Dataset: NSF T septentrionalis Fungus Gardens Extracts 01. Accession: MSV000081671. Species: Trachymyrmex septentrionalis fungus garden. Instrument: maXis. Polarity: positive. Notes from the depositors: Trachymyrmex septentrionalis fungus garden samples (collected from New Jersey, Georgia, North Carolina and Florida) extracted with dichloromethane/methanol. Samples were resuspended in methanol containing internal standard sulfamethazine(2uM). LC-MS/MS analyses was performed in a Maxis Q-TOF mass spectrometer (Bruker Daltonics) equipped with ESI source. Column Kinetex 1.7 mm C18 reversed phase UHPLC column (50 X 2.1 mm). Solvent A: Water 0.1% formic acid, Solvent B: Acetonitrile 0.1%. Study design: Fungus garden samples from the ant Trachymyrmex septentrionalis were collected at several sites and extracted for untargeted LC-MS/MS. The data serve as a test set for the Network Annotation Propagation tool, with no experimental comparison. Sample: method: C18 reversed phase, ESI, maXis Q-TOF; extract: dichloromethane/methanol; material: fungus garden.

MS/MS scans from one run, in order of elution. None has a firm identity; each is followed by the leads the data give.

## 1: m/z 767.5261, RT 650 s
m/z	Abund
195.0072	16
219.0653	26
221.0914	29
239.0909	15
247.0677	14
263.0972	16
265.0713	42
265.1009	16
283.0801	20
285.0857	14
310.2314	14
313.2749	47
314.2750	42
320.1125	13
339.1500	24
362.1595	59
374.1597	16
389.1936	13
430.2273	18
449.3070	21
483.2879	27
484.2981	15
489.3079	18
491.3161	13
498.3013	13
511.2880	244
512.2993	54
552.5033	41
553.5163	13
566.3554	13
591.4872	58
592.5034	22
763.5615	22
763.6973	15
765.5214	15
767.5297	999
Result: Ion formula probably C41H76NaO11+. This ion alone may not settle the call.
Assigned peaks: 219.0653: C12H11O4+; 239.0909: C12H15O5+; 265.0713: C13H13O6+; 265.1009: C21H13+; 283.0801: C13H15O7+; 313.2749: C19H37O3+; 511.2880: C25H44NaO9+; 553.5163: C35H69O4+; 767.5297: C41H76NaO11+ precursor

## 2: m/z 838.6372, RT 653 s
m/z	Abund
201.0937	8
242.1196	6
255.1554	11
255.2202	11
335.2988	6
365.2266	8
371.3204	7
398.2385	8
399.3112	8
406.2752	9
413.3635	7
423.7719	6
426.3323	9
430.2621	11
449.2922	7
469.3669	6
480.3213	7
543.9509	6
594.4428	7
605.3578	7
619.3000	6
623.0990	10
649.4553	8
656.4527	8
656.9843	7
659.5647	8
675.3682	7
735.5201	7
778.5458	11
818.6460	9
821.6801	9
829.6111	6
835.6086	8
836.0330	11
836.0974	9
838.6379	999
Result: The ion is C46H89NNaO10+. This ion alone may not settle the call.

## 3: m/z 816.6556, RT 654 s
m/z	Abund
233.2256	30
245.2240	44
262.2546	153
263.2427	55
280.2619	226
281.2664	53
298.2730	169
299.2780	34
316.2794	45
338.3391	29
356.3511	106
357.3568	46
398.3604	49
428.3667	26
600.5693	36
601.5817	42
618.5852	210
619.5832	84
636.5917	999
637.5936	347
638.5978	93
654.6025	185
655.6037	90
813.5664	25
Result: A weak lead: HexCer 40:1;O4, C46H89NO10, [M+H]+.
Assigned peaks: 280.2619: C18H34NO+; 298.2730: C18H36NO2+; 356.3511: C22H46NO2+; 619.5832: C44H75O+; 636.5917: C40H78NO4+; 654.6025: C40H80NO5+

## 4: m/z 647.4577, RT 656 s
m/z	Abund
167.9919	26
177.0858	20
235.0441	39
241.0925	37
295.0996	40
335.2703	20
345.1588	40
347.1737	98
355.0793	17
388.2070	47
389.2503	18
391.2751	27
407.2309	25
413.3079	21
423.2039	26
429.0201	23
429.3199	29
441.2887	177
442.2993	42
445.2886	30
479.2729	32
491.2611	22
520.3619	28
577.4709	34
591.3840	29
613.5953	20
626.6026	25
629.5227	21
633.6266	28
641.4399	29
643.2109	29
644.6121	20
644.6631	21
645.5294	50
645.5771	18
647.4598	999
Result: The ion is C42H64O3P+. A better scan would help confirm this.

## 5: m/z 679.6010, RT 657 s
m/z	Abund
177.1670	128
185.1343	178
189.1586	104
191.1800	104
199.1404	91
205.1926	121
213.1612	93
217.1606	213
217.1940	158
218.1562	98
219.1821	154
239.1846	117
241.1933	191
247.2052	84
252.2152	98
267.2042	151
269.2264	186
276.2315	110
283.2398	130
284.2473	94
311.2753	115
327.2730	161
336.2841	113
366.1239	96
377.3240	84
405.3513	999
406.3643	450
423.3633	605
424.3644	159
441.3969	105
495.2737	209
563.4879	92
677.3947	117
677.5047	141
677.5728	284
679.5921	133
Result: Ion formula probably C46H79O3+.

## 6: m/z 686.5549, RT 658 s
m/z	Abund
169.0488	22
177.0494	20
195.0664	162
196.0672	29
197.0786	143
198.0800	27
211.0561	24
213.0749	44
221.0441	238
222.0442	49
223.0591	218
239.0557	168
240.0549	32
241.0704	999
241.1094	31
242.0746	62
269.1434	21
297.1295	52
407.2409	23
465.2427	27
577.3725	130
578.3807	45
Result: Ion formula probably C39H76NO8+. A better scan would help confirm this.
Assigned peaks: 213.0749: C10H13O5+; 221.0441: C11H9O5+; 223.0591: C11H11O5+; 239.0557: C11H11O6+; 241.0704: C11H13O6+

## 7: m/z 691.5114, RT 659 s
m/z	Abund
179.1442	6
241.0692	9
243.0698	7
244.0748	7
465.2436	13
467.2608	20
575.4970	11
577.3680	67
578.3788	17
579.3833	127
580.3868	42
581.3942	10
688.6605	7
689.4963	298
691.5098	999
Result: Ion formula probably C39H72NaO8+. This ion alone may not settle the call.

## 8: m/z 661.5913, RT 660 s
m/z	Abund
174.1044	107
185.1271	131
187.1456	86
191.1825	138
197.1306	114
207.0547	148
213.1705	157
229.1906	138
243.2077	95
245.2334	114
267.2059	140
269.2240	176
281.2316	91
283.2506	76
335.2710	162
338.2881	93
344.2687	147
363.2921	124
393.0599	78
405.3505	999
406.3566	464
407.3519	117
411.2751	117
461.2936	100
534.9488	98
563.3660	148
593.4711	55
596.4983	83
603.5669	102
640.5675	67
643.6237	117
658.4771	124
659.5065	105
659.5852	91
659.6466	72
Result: Ion formula probably C46H77O2+.
